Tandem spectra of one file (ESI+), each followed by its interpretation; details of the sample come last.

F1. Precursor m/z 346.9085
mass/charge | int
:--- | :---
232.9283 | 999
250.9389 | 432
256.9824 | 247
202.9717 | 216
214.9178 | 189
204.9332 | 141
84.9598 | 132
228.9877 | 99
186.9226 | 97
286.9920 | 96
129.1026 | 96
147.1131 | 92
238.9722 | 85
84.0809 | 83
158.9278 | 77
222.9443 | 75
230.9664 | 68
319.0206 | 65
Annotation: Reads as inorganic or metal-containing ion. RT 14 s.

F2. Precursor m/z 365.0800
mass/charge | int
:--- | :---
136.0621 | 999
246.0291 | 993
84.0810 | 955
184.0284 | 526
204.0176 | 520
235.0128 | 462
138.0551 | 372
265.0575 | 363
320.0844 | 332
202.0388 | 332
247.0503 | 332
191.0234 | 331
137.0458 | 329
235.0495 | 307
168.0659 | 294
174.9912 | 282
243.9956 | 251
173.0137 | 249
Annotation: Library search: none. No formula scored well. By mass alone: 168.0659 C8H10NO3+, 138.0551 C7H8NO2+, 137.0458 C5H5N4O+, 136.0621 C5H6N5+, 84.0810 C5H10N+. Commonly read as 136.0621 (protonated adenine), 84.0810 (lysine or pipecolate immonium), though other structures fit. RT 20 s.

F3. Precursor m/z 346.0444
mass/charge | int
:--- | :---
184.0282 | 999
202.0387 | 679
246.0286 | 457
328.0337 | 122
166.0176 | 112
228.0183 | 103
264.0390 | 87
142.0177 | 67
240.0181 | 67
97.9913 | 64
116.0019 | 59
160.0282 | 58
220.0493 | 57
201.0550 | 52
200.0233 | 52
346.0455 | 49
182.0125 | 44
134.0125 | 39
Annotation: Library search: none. Ranked ion formulas (unconfirmed): C9H18NO9P2+, score 0.41. Precursor loses H2O to 328.0337. RT 21 s.

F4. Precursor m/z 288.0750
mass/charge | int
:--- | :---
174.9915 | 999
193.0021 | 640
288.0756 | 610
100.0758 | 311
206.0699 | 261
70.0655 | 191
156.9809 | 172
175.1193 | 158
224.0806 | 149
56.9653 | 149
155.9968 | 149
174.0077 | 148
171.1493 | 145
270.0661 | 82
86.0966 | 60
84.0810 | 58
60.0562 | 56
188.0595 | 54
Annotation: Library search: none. Ranked ion formulas (unconfirmed): C8H20NO6P2+, score 0.52. Top candidate: [M+H]+ of C8H19NO6P2. Under C8H20NO6P2+: fragments: 270.0661 C8H18NO5P2+, 206.0699 C4H18NO4P2+, 193.0021 C2H11O6P2+, 188.0595 C4H16NO3P2+, 174.9915 C2H9O5P2+, 174.0077 C2H10NO4P2+, 156.9809 C2H7O4P2+, 155.9968 C2H8NO3P2+, 100.0758 C5H10NO+, 86.0966 C5H12N+, 84.0810 C5H10N+, 70.0655 C4H8N+. RT 22 s.

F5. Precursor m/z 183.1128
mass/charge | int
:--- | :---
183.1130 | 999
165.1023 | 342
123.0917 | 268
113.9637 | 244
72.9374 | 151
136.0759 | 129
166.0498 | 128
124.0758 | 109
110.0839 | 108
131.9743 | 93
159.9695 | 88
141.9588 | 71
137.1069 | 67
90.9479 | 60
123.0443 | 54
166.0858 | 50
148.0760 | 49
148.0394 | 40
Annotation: Composition C9H15N2O2+; not identified further. This scan alone may not settle the call. RT 31 s.
Peak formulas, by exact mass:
123.0443: C7H7O2+
123.0917: C7H11N2+
124.0758: C7H10NO+
136.0759: C8H10NO+
137.1069: C8H13N2+
148.0760: C9H10NO+
165.1023: C9H13N2O+
166.0858: C9H12NO2+
183.1130: C9H15N2O2+ precursor
Structure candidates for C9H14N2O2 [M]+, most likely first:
4-(2,3-dimethylimidazol-3-ium-1-yl)butanoate, Cc1n(CCCC(=O)[O-])cc[n+]1C 14%
none of these 86%

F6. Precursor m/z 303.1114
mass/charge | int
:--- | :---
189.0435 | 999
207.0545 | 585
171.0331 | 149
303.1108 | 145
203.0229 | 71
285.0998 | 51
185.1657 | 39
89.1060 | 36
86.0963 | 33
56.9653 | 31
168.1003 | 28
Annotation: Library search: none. Ranked ion formulas (unconfirmed): C10H25O6P2+, score 0.49. RT 45 s.

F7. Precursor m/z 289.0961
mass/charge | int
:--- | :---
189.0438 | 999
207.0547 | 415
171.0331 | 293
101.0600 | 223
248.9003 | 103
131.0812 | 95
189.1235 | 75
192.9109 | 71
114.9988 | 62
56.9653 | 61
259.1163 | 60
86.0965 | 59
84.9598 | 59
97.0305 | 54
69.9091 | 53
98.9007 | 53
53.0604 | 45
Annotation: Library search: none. Ranked ion formulas (unconfirmed): C10H17N4O4S+, score 0.44; C9H23O6P2+, score 0.43. By mass alone: 131.0812 C5H11N2O2+, 101.0600 C5H9O2+, 86.0965 C5H12N+. RT 46 s.

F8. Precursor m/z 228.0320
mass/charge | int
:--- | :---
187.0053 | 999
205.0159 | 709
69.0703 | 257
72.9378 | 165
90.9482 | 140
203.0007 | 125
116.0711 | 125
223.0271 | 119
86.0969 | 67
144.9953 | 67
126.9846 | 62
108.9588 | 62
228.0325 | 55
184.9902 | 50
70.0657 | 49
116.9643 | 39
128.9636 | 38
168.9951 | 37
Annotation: Likely iron adduct ion: FeC8H14NO3+. RT 49 s.

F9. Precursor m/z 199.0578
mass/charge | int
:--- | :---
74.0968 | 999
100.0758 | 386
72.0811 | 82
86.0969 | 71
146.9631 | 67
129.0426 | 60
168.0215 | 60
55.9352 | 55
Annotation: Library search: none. No formula scored well. RT 117 s.

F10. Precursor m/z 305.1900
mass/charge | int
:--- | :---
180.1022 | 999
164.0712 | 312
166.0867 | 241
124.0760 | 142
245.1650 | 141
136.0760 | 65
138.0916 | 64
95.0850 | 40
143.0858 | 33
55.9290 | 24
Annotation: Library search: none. No formula scored well. RT 177 s.

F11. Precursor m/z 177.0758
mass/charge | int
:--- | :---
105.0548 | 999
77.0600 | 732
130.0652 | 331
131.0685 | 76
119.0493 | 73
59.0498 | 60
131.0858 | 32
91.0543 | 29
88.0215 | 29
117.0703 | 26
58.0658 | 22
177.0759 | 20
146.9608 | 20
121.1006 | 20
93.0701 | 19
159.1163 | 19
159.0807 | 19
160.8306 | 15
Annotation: C7H13O5+; most likely C7H12O5 as [M+H]+. No structure assigned. RT 193 s.
Peak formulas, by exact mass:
59.0498: C3H7O+
77.0600: C3H9O2+
105.0548: C4H9O3+
177.0759: C7H13O5+ precursor

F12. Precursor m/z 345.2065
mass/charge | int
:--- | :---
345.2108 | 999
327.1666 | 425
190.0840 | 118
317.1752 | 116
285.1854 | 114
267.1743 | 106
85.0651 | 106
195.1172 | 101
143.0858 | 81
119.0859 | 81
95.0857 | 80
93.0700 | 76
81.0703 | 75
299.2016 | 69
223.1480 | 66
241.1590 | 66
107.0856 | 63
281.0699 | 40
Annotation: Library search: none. No formula scored well. Precursor loses C2H4 to 317.1752, CH2O2 to 299.2016, C2H4O2 to 285.1854. By mass alone: 143.0858 C11H11+, 119.0859 C9H11+, 107.0856 C8H11+, 95.0857 C7H11+, 93.0700 C7H9+, 85.0651 C5H9O+, 81.0703 C6H9+. RT 200 s.

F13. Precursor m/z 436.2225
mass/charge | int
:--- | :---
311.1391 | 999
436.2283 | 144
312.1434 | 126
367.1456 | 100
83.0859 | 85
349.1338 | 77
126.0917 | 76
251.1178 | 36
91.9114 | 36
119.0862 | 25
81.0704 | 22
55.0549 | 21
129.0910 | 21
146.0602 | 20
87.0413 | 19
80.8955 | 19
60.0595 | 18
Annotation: Tentative composition C25H30N3O4+. Another ion of the same compound would help confirm this. RT 213 s.
Peak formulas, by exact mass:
83.0859: C6H11+
126.0917: C7H12NO+
311.1391: C18H19N2O3+
436.2283: C25H30N3O4+ precursor

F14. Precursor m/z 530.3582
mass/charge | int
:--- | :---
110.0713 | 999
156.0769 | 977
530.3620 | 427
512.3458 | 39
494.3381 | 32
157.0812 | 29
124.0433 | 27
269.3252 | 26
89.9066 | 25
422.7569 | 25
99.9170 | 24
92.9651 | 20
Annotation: Likely His-CDCA, CC(CCC(=O)NC(Cc1cnc[nH]1)C(=O)O)C1CCC2C3C(O)CC4CC(O)CCC4(C)C3CCC12C or a close isomer (C30H47N3O5, [M+H]+). RT 237 s.
Peak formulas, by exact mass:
110.0713: C5H8N3+
156.0769: C6H10N3O2+
530.3620: C30H48N3O5+ precursor

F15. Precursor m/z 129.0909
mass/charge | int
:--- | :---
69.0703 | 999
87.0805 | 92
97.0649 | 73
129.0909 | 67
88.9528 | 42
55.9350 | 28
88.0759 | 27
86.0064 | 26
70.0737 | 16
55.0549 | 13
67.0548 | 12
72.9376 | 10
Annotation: C7H13O2+; most likely C7H12O2 as [M+H]+. No structure assigned. RT 247 s.
Peak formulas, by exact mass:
69.0703: C5H9+
87.0805: C5H11O+
97.0649: C6H9O+
129.0909: C7H13O2+ precursor

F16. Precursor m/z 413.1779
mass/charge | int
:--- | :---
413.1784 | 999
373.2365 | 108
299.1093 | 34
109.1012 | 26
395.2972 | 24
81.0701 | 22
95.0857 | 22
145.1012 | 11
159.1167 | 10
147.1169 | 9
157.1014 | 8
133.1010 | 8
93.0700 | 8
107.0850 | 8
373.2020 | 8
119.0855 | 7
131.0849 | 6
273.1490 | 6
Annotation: Composition C18H30NaO9+; not identified further. Another ion of the same compound would help confirm this. RT 259 s.

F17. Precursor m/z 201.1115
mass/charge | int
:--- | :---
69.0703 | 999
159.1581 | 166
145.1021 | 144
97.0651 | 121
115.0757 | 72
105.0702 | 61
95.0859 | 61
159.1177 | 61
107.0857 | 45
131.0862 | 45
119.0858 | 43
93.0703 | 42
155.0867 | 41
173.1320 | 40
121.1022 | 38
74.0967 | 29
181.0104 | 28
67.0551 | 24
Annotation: Tentative composition C10H17O4+. RT 275 s.
Peak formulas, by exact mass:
69.0703: C5H9+
93.0703: C7H9+
95.0859: C7H11+
97.0651: C6H9O+
105.0702: C8H9+
107.0857: C8H11+
115.0757: C6H11O2+
119.0858: C9H11+

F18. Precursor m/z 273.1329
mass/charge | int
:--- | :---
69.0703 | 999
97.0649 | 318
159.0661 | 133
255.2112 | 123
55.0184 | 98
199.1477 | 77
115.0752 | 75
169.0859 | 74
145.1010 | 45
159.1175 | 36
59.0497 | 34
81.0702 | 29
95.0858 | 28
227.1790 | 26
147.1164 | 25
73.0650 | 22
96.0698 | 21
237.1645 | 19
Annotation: Tentative composition C13H21O6+. RT 277 s.
Peak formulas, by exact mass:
55.0184: C3H3O+
69.0703: C5H9+
97.0649: C6H9O+
115.0752: C6H11O2+
145.1010: C11H13+
159.0661: C7H11O4+
169.0859: C9H13O3+

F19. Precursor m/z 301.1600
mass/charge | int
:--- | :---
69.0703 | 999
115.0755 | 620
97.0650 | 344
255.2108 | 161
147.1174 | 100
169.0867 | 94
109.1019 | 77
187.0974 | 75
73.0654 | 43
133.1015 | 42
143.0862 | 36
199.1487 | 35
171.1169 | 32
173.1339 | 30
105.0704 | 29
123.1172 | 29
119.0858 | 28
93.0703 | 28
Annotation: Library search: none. No formula scored well. By mass alone: 169.0867 C9H13O3+, 147.1174 C11H15+, 115.0755 C6H11O2+, 109.1019 C8H13+, 97.0650 C6H9O+, 69.0703 C5H9+. RT 289 s.

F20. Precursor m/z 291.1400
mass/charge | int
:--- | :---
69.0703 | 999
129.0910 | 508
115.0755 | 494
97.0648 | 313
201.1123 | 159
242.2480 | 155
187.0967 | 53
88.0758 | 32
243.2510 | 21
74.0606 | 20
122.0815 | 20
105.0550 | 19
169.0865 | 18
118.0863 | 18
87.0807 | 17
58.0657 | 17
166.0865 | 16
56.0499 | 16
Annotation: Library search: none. No formula scored well. By mass alone: 129.0910 C7H13O2+, 115.0755 C6H11O2+, 97.0648 C6H9O+, 69.0703 C5H9+. RT 302 s.

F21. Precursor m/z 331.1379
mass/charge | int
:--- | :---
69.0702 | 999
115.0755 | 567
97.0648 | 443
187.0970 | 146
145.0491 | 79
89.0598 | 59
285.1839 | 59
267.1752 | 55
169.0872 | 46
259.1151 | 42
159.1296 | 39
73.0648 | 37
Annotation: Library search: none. Ranked ion formulas (unconfirmed): C15H23O8+, score 0.80. Top candidate: [M+H]+ of C15H22O8. Under C15H23O8+: fragment formulas: 187.0970 C9H15O4+, 145.0491 C6H9O4+, 115.0755 C6H11O2+, 97.0648 C6H9O+, 89.0598 C4H9O2+, 69.0702 C5H9+. RT 303 s.

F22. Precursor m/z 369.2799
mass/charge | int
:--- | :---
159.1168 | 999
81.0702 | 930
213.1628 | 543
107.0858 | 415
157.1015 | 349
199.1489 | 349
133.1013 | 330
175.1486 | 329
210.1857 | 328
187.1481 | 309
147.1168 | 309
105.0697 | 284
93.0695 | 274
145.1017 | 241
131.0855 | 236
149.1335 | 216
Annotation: Tentative composition C25H37O2+. RT 303 s.
Peak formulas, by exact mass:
81.0702: C6H9+
93.0695: C7H9+
105.0697: C8H9+
107.0858: C8H11+
131.0855: C10H11+
133.1013: C10H13+
145.1017: C11H13+
147.1168: C11H15+
149.1335: C11H17+
157.1015: C12H13+
159.1168: C12H15+
175.1486: C13H19+
187.1481: C14H19+
199.1489: C15H19+

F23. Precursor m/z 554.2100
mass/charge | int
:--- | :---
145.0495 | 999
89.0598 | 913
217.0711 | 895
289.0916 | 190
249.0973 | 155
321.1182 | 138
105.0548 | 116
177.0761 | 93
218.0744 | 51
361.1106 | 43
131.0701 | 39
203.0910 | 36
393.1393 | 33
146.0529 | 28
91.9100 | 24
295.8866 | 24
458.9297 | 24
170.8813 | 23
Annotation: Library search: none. No formula scored well. By mass alone: 105.0548 C4H9O3+, 89.0598 C4H9O2+. Commonly read as 89.0598 (polyethylene glycol unit), though other structures fit. RT 317 s.

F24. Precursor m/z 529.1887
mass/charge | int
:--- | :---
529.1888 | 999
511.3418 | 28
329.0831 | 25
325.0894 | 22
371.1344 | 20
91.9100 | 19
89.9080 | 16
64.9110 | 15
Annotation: C22H34NaO13+; most likely C22H34O13 as [M+Na]+. No structure assigned. RT 319 s.

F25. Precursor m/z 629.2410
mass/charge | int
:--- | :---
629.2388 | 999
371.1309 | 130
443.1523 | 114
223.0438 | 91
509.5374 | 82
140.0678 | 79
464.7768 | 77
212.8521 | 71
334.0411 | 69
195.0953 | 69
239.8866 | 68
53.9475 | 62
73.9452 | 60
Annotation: Composition C27H42NaO15+; not identified further. Another ion of the same compound would help confirm this. RT 320 s.

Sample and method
Sample origin: Rattus norvegicus
Acquired on: Q Exactive
Preparation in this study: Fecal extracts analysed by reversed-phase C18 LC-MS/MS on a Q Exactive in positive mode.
Setting: chronic disruption of rhythms
Material: feces
Treatment: control diet
Title: ONR Primary - Rat - fecal
